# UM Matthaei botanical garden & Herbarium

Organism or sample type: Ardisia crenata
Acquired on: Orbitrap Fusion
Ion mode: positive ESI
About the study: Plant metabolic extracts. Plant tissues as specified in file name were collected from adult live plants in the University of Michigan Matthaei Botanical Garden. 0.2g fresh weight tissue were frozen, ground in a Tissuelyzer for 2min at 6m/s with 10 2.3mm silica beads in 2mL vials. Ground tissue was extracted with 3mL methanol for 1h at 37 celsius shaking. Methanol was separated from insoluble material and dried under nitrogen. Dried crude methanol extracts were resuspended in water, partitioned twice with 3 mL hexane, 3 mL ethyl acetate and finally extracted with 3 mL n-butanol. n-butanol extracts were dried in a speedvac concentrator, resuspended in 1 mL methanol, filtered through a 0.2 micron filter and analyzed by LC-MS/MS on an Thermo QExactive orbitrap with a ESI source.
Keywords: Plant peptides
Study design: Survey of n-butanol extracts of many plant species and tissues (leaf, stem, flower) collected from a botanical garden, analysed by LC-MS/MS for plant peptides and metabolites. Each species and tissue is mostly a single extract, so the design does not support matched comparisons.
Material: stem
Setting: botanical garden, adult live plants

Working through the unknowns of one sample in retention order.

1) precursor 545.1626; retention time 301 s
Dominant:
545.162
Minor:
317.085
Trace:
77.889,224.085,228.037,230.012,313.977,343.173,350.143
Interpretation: Ion formula probably C25H30NaO12+.

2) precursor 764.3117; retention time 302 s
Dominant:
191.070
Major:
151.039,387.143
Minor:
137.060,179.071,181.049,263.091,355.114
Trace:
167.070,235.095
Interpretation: Tentatively COc1cc(C2OC(c3cc(OC)c(OC(CO)C(O)c4ccc(OC5OC(CO)C(O)C(O)C5O)c(OC)c4)c(OC)c3)C3COCC23)ccc1O or a related isomer (C37H46O16, [M+NH4]+).
Peak assignments: 137.060 C8H9O2+; 151.039 C8H7O3+; 167.070 C9H11O3+; 179.071 C10H11O3+; 181.049 C9H9O4+; 191.070 C11H11O3+; 263.091 C14H15O5+; 387.143 C21H23O7+

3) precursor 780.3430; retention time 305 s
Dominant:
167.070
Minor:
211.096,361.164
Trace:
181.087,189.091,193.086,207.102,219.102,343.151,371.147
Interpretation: Ion C38H54NO16+, likely [M+NH4]+ of C38H50O16; structure open.
Peak assignments: 167.070 C9H11O3+; 193.086 C11H13O3+; 211.096 C11H15O4+; 361.164 C20H25O6+

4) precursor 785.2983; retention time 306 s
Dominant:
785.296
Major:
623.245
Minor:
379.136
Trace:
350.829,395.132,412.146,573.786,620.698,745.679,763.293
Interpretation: Ion C38H50NaO16+, likely [M+Na]+ of C38H50O16; structure open. This ion alone may not settle the call.
Peak assignments: 379.136 C17H24NaO8+; 395.132 C17H24NaO9+; 623.245 C32H40NaO11+ (loss of C6H10O5); 785.296 precursor

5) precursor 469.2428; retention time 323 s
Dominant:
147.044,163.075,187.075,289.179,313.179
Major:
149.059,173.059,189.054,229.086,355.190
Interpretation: Ion formula probably C24H37O9+.
Candidates for C24H36O9 [M+H]+, with the chance of each: kalmitoxin V, CC(=O)OC1C(OC(C)=O)C2(O)C(C3OC3C2(C)C)C(C)(O)C2CCC3C(O)C12CC3(C)O, p=14%; CC(=O)OCC1(O)C2CCC3C45COC(O)(C(OC(C)=O)C4C(C)(C)CCC5O)C3(C2)C1O, p=9%; CC(=O)OCC1(O)C2CCC3C45CCCC(C)(C)C4C(OC(C)=O)C(O)(OC5)C3(C2O)C1O, p=6%; other, p=71%
Peak assignments: 147.044 C9H7O2+; 149.059 C9H9O2+; 163.075 C10H11O2+; 173.059 C11H9O2+; 187.075 C12H11O2+; 189.054 C11H9O3+; 229.086 C14H13O3+; 289.179 C18H25O3+ (loss of C6H12O6); 355.190 C22H27O4+ (loss of C2H10O5)

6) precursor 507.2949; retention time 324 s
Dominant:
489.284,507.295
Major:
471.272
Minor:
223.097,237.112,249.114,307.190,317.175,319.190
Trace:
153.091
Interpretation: Ion formula probably C28H43O8+.
Peak assignments: 153.091 C9H13O2+; 223.097 C12H15O4+; 237.112 C13H17O4+; 307.190 C18H27O4+; 317.175 C19H25O4+ (loss of C9H18O4); 319.190 C19H27O4+ (loss of C9H16O4); 489.284 C28H41O7+ (loss of H2O); 507.295 precursor

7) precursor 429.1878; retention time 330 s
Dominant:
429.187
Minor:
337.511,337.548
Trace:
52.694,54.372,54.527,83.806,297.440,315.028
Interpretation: Composition C19H34KO8+; not identified further. This ion alone may not settle the call.

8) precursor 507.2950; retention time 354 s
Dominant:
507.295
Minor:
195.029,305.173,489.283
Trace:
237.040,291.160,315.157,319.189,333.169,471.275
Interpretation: Ion formula probably C28H43O8+.

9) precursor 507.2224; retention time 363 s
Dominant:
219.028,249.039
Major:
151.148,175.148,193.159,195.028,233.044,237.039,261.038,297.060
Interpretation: Ion formula probably C26H35O10+.
Peak assignments: 151.148 C11H19+; 175.148 C13H19+; 193.159 C13H21O+; 195.028 C9H7O5+; 219.028 C11H7O5+; 233.044 C12H9O5+; 237.039 C11H9O6+; 249.039 C12H9O6+; 297.060 C13H13O8+

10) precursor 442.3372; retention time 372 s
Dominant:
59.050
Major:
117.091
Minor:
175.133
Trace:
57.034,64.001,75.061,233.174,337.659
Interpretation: [M+NH4]+ of C21H44O8, probably PPG (7), CC(O)COC(C)COC(C)COC(C)COC(C)COC(C)COC(C)CO. Class: Organooxygen compounds.
Candidates for C21H44O8 [M+NH4]+, with the chance of each: PPG (7), CC(O)COC(C)COC(C)COC(C)COC(C)COC(C)COC(C)CO, p=85%; CC(O)COCC(C)OCC(C)OCC(C)OCC(C)OCC(C)OCC(C)O, p=3%; other, p=12%
Peak assignments: 57.034 C3H5O+; 59.050 C3H7O+; 117.091 C6H13O2+; 175.133 C9H19O3+; 233.174 C12H25O4+

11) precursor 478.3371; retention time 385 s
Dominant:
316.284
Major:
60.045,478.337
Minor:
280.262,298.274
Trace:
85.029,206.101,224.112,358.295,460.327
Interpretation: Tentatively the lipid HexCer 18:0;O2 (C24H47NO8, [M+H]+).
Peak assignments: 60.045 C2H6NO+; 85.029 C4H5O2+; 224.112 C8H18NO6+; 298.274 C18H36NO2+ (loss of C6H12O6); 316.284 C18H38NO3+ (loss of C6H10O5); 358.295 C20H40NO4+ (loss of C4H8O4); 460.327 C24H46NO7+ (loss of H2O); 478.337 precursor

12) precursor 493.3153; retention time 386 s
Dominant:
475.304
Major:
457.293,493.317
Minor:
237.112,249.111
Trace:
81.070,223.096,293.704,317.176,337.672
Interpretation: Ion formula probably C28H45O7+. This ion alone may not settle the call.
Peak assignments: 81.070 C6H9+; 223.096 C12H15O4+; 237.112 C13H17O4+; 317.176 C19H25O4+ (loss of C9H20O3); 475.304 C28H43O6+ (loss of H2O); 493.317 precursor

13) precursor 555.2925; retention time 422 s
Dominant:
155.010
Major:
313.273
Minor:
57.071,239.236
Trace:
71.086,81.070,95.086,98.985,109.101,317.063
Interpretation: Probably LPI 16:0, C25H49O12P, as [M+H-H2O]+.
Peak assignments: 57.071 C4H9+; 71.086 C5H11+; 81.070 C6H9+; 95.086 C7H11+; 98.985 H4O4P+; 109.101 C8H13+; 155.010 C3H8O5P+; 239.236 C16H31O+; 313.273 C19H37O3+; 317.063 C9H18O10P+

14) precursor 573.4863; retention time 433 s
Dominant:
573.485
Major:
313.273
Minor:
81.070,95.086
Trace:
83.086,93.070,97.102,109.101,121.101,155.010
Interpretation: Ion formula probably C37H65O4+.
Peak assignments: 81.070 C6H9+; 83.086 C6H11+; 93.070 C7H9+; 95.086 C7H11+; 97.102 C7H13+; 109.101 C8H13+; 121.101 C9H13+; 313.273 C19H37O3+; 573.485 precursor

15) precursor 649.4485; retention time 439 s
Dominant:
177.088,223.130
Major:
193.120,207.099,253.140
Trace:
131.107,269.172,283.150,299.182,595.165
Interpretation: No annotation.

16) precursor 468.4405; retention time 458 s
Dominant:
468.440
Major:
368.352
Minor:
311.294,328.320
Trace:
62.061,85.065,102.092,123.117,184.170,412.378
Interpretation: Likely CCCCCCCCCCCCCCCCCC(=O)OCCN1C(C)(C)CC(O)CC1(C)C or a close isomer (C29H57NO3, [M+H]+).
Candidates for C29H57NO3 [M+H]+, with the chance of each: CCCCCCCCCCCCCCCCCC(=O)OCCN1C(C)(C)CC(O)CC1(C)C, p=71%; other, p=29%
Peak assignments: 62.061 C2H8NO+; 102.092 C5H12NO+; 311.294 C20H39O2+ (loss of C9H19NO); 328.320 C20H42NO2+ (loss of C9H16O); 368.352 C23H46NO2+ (loss of C6H12O); 468.440 precursor

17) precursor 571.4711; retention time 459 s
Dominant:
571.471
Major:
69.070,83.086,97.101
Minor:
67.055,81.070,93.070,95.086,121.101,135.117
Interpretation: Ion formula probably C37H63O4+.
Peak assignments: 67.055 C5H7+; 69.070 C5H9+; 81.070 C6H9+; 83.086 C6H11+; 93.070 C7H9+; 95.086 C7H11+; 97.101 C7H13+; 121.101 C9H13+; 135.117 C10H15+; 571.471 precursor

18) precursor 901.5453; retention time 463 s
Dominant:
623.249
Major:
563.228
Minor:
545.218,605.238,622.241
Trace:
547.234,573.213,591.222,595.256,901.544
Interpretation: Tentatively C=CC1=C(C)C2=NC1=CC1=NC(=C(CC)C1=CO)C=c1[nH]c3c(c1C)C(=O)C(O)(C(=O)OC)C=3C1=NC(=C2)C(C)C1CCC(=O)OCC=C(C)CCCC(C)CCCC(C)CCCC(C)C or a related isomer (C55H72N4O7, [M+H]+).
Candidates for C55H72N4O7 [M+H]+, with the chance of each: C=CC1=C(C)C2=NC1=CC1=NC(=C(CC)C1=CO)C=c1[nH]c3c(c1C)C(=O)C(O)(C(=O)OC)C=3C1=NC(=C2)C(C)C1CCC(=O)OCC=C(C)CCCC(C)CCCC(C)CCCC(C)C, p=51%; other, p=49%
Peak assignments: 545.218 C33H29N4O4+; 547.234 C33H31N4O4+; 563.228 C33H31N4O5+; 573.213 C34H29N4O5+; 622.241 C35H34N4O7+•; 623.249 C35H35N4O7+; 901.544 precursor

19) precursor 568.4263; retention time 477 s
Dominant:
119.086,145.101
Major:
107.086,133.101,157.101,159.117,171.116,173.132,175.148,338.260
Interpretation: Small ions: 173.132 C13H17+, 171.116 C13H15+, 159.117 C12H15+, 157.101 C12H13+, 145.101 C11H13+, 133.101 C10H13+, 119.086 C9H11+, 107.086 C8H11+. Formula candidates: C38H54N3O+, score 0.18.

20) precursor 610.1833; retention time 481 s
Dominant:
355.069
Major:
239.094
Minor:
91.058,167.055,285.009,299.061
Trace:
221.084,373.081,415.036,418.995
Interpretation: Likely siloxane background ion.

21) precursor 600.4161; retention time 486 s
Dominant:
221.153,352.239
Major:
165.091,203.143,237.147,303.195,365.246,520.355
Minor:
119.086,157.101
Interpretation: Small ions: 119.086 C9H11+.

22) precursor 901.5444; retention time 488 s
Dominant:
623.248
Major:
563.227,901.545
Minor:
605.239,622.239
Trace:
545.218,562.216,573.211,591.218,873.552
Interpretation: Tentatively C=CC1=C(C)C2=NC1=CC1=NC(=C(CC)C1=CO)C=c1[nH]c3c(c1C)C(=O)C(O)(C(=O)OC)C=3C1=NC(=C2)C(C)C1CCC(=O)OCC=C(C)CCCC(C)CCCC(C)CCCC(C)C or a related isomer (C55H72N4O7, [M+H]+).
Candidates for C55H72N4O7 [M+H]+, with the chance of each: C=CC1=C(C)C2=NC1=CC1=NC(=C(CC)C1=CO)C=c1[nH]c3c(c1C)C(=O)C(O)(C(=O)OC)C=3C1=NC(=C2)C(C)C1CCC(=O)OCC=C(C)CCCC(C)CCCC(C)CCCC(C)C, p=51%; other, p=49%
Peak assignments: 545.218 C33H29N4O4+; 563.227 C33H31N4O5+; 605.239 C35H33N4O6+; 623.248 C35H35N4O7+; 901.545 precursor

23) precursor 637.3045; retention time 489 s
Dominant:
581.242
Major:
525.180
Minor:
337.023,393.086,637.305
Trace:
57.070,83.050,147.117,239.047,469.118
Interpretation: Neutral losses: C4H8 to 581.242. Formula candidates: C33H51O8P2+, score 0.33.

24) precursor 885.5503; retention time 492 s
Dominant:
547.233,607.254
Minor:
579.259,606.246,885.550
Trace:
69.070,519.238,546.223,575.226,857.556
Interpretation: Tentatively Pheophytin-b, C=Cc1c(C)c2cc3nc(c4c5[nH]c(cc6nc(cc1[nH]2)C(C=O)=C6CC)c(C)c5C(=O)C4C(=O)OC)C(CCC(=O)OCC=C(C)CCCC(C)CCCC(C)CCCC(C)C)C3C or a related isomer (C55H72N4O6, [M+H]+). Class: Tetrapyrroles and derivatives.
Candidates for C55H72N4O6 [M+H]+, with the chance of each: Pheophytin-b, C=Cc1c(C)c2cc3nc(c4c5[nH]c(cc6nc(cc1[nH]2)C(C=O)=C6CC)c(C)c5C(=O)C4C(=O)OC)C(CCC(=O)OCC=C(C)CCCC(C)CCCC(C)CCCC(C)C)C3C, p=67%; other, p=33%
Peak assignments: 547.233 C33H31N4O4+; 579.259 C34H35N4O5+; 606.246 C35H34N4O6+•; 607.254 C35H35N4O6+; 857.556 C54H73N4O5+ (loss of CO); 885.550 precursor

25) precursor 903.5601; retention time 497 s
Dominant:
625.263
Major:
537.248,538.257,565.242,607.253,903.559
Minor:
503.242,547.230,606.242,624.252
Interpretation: Ion formula probably C55H75N4O7+.

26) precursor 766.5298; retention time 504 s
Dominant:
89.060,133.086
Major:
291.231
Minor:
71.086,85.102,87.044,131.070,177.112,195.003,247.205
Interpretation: Tentatively CCCCCCCCCc1ccc(OCCOCCOCCOCCOCCOCCOCCOCCOCCOCCOCCOCCO)cc1 or a related isomer (C39H72O13, [M+NH4]+).
Candidates for C39H72O13 [M+NH4]+, with the chance of each: CCCCCCCCCc1ccc(OCCOCCOCCOCCOCCOCCOCCOCCOCCOCCOCCOCCO)cc1, p=33%; CCCCCCC(C)(C)c1ccc(OCCOCCOCCOCCOCCOCCOCCOCCOCCOCCOCCOCCO)cc1, p=4%; other, p=63%
Peak assignments: 71.086 C5H11+; 85.102 C6H13+; 87.044 C4H7O2+; 89.060 C4H9O2+; 131.070 C6H11O3+; 133.086 C6H13O3+; 177.112 C8H17O4+; 247.205 C17H27O+; 291.231 C19H31O2+

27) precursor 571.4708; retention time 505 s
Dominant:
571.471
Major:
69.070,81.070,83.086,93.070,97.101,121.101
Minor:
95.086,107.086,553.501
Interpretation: Ion formula probably C37H63O4+.
Peak assignments: 69.070 C5H9+; 81.070 C6H9+; 83.086 C6H11+; 93.070 C7H9+; 95.086 C7H11+; 97.101 C7H13+; 107.086 C8H11+; 121.101 C9H13+; 571.471 precursor

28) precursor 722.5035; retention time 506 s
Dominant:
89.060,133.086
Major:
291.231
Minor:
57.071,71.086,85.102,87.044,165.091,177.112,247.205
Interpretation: Tentatively CCCCCCCCCc1ccc(OCCOCCOCCOCCOCCOCCOCCOCCOCCOCCOCCO)cc1 or a related isomer (C37H68O12, [M+NH4]+).
Candidates for C37H68O12 [M+NH4]+, with the chance of each: CCCCCCCCCc1ccc(OCCOCCOCCOCCOCCOCCOCCOCCOCCOCCOCCO)cc1, p=37%; CCCCCCC(C)(C)c1ccc(OCCOCCOCCOCCOCCOCCOCCOCCOCCOCCOCCO)cc1, p=11%; CCC(C)CCC(CC)c1ccc(OCCOCCOCCOCCOCCOCCOCCOCCOCCOCCOCCO)cc1, p=6%; other, p=46%
Peak assignments: 57.071 C4H9+; 71.086 C5H11+; 85.102 C6H13+; 87.044 C4H7O2+; 89.060 C4H9O2+; 133.086 C6H13O3+; 165.091 C10H13O2+; 177.112 C8H17O4+; 247.205 C17H27O+; 291.231 C19H31O2+

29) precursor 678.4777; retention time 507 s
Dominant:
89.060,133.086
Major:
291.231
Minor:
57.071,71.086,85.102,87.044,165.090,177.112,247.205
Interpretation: Tentatively CCCCCCCCCc1ccc(OCCOCCOCCOCCOCCOCCOCCOCCOCCOCCO)cc1 or a related isomer (C35H64O11, [M+NH4]+).
Candidates for C35H64O11 [M+NH4]+, with the chance of each: CCCCCCCCCc1ccc(OCCOCCOCCOCCOCCOCCOCCOCCOCCOCCO)cc1, p=18%; CCCCCCC(C)(C)c1ccc(OCCOCCOCCOCCOCCOCCOCCOCCOCCOCCO)cc1, p=14%; CC(C)CC(C)CC(C)c1ccc(OCCOCCOCCOCCOCCOCCOCCOCCOCCOCCO)cc1, p=6%; other, p=62%
Peak assignments: 57.071 C4H9+; 71.086 C5H11+; 85.102 C6H13+; 87.044 C4H7O2+; 89.060 C4H9O2+; 133.086 C6H13O3+; 165.090 C10H13O2+; 177.112 C8H17O4+; 247.205 C17H27O+; 291.231 C19H31O2+
